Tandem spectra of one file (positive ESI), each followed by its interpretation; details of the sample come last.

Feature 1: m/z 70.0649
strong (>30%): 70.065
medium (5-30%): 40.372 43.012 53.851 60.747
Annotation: Composition C4H8N+; not identified further. This ion alone may not settle the call. It comes off at 8.9 min. Collision energy 50.

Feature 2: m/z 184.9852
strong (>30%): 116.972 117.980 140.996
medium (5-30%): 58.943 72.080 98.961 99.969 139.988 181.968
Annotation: Likely inorganic or metal-containing ion. It comes off at 8.9 min. Collision energy 50.

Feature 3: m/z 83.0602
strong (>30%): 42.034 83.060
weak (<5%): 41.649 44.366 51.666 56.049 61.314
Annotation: Composition C4H7N2+; not identified further. It comes off at 8.9 min. Collision energy 50.
Fragment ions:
42.034 C2H4N+ loss of C2H3N
83.060 C4H7N2+ precursor

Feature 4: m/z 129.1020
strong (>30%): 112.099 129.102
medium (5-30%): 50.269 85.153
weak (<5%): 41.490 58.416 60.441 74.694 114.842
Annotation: Likely formula C6H12N2O ([M+H]+, ion C6H13N2O+). This scan alone may not settle the call. It comes off at 8.9 min. Collision energy 50.
Possible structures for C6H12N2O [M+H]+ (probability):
0.13 NC1CCCCNC1=O
0.87 none of these

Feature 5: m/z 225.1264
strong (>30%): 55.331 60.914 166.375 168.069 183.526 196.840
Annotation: Composition C8H21N2O3S+; not identified further. This scan alone may not settle the call. Some main peaks are unassigned, so the spectrum may be mixed. It comes off at 8.9 min. Collision energy 50.

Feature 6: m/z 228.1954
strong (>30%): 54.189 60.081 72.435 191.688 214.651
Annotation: Composition C13H26NO2+; not identified further. This scan alone may not settle the call. Some main peaks are unassigned, so the spectrum may be mixed. The spectrum may be mixed. It comes off at 8.9 min. Collision energy 50.

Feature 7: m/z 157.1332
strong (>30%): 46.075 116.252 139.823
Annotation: Ion formula probably C8H17N2O+. This scan alone may not settle the call. Some main peaks are unassigned, so the spectrum may be mixed. It comes off at 8.9 min. Collision energy 50.

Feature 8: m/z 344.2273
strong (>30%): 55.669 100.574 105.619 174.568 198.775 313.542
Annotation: Ion formula probably C14H34NO8+. This scan alone may not settle the call. Some main peaks are unassigned, so the spectrum may be mixed. It comes off at 8.9 min. Collision energy 50.

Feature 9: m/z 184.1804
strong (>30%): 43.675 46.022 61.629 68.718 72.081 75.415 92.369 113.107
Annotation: Likely formula C10H21N3 ([M+H]+, ion C10H22N3+). Some main peaks are unassigned, so the spectrum may be mixed. It comes off at 8.9 min. Collision energy 50.

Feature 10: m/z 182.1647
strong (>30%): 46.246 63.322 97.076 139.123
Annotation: Composition C10H20N3+; not identified further. It comes off at 8.9 min. Collision energy 50.
Fragment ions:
97.076 C5H9N2+ loss of C5H11N
139.123 C8H15N2+ loss of C2H5N

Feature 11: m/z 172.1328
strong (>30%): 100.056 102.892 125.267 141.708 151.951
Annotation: Ion formula probably C9H18NO2+. Some main peaks are unassigned, so the spectrum may be mixed. It comes off at 8.9 min. Collision energy 50.

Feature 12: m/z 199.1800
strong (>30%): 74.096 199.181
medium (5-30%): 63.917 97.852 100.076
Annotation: Likely formula C11H22N2O ([M+H]+, ion C11H23N2O+). Likely class: Organic carbonic acids and derivatives. It comes off at 8.9 min. Collision energy 50.
Possible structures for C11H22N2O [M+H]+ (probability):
0.26 3-cyclohexyl-1,1-diethylurea, CCN(CC)C(=O)NC1CCCCC1
0.74 none of these
Fragment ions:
74.096 C4H12N+ loss of C7H11NO
100.076 C5H10NO+ loss of C6H13N
199.181 C11H23N2O+ precursor

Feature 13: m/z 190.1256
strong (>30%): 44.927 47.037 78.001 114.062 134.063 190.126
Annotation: Ion formula probably C9H20NOS+. It comes off at 8.9 min. Collision energy 50.
Fragment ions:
78.001 CH4NOS+ loss of C8H16
134.063 C5H12NOS+ loss of C4H8
190.126 C9H20NOS+ precursor

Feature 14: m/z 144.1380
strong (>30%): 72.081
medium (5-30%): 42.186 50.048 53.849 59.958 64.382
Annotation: Composition C8H18NO+; not identified further. The spectrum may be mixed. It comes off at 8.9 min. Collision energy 50.
Fragment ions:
72.081 C4H10N+ loss of C4H8O

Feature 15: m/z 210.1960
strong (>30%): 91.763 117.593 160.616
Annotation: Ion formula probably C12H24N3+. This scan alone may not settle the call. Some main peaks are unassigned, so the spectrum may be mixed. It comes off at 8.9 min. Collision energy 50.

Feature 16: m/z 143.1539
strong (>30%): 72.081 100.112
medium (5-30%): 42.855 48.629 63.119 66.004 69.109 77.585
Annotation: Likely formula C8H18N2 ([M+H]+, ion C8H19N2+). It comes off at 8.9 min. Collision energy 50.
Fragment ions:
72.081 C4H10N+ loss of C4H9N
100.112 C6H14N+ loss of C2H5N

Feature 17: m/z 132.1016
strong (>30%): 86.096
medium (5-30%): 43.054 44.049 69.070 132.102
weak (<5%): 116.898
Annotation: [M+H]+ of C6H13NO2; probably Leucine, CC(C)CC(N)C(=O)O or a near isomer. Likely class: Carboxylic acids and derivatives. It comes off at 8.9 min. Collision energy 50.
Possible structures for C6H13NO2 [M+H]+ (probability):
0.82 Leucine, CC(C)CC(N)C(=O)O
0.18 none of these
Fragment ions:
43.054 C3H7+ loss of C3H7NO2
44.049 C2H6N+ loss of C4H8O2
69.070 C5H9+ loss of CH5NO2
86.096 C5H12N+ loss of CH2O2
132.102 C6H14NO2+ precursor

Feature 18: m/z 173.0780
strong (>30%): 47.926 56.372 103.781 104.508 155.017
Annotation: Composition C6H14NaO4+; not identified further. This ion alone may not settle the call. Some main peaks are unassigned, so the spectrum may be mixed. It comes off at 8.9 min. Collision energy 50.

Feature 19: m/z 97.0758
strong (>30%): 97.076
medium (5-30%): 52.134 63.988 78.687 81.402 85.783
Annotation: Composition C5H9N2+; not identified further. This scan alone may not settle the call. It comes off at 8.9 min. Collision energy 50.

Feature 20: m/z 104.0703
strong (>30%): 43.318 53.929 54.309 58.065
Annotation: Composition C4H10NO2+; not identified further. It comes off at 8.9 min. Collision energy 50.

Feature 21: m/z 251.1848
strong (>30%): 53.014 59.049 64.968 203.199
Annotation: Ion formula probably C12H27O5+. It comes off at 8.9 min. Collision energy 50.

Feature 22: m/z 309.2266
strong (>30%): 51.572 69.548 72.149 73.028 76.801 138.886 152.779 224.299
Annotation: Ion formula probably C15H33O6+. This scan alone may not settle the call. Some main peaks are unassigned, so the spectrum may be mixed. It comes off at 8.9 min. Collision energy 50.

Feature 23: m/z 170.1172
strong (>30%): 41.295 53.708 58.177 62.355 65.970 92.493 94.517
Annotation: Ion formula probably C9H16NO2+. This scan alone may not settle the call. Some main peaks are unassigned, so the spectrum may be mixed. It comes off at 8.9 min. Collision energy 50.

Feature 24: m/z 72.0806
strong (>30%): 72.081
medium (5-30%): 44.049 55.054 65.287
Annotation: Likely formula C4H9N ([M+H]+, ion C4H10N+). It comes off at 8.9 min. Collision energy 50.
Possible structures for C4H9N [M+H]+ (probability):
0.18 Pyrrolidine, C1CCNC1
0.03 butan-1-imine, CCCC=N
0.79 none of these
Fragment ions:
44.049 C2H6N+ loss of C2H4
55.054 C4H7+ loss of NH3
72.081 C4H10N+ precursor

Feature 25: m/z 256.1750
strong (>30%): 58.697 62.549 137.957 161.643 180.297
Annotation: Composition C10H26NO6+; not identified further. This ion alone may not settle the call. Some main peaks are unassigned, so the spectrum may be mixed. It comes off at 8.9 min. Collision energy 50.

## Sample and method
MS platform: Thermo Orbitrap Exploris 240
Sample metadata: run type: blank
Project: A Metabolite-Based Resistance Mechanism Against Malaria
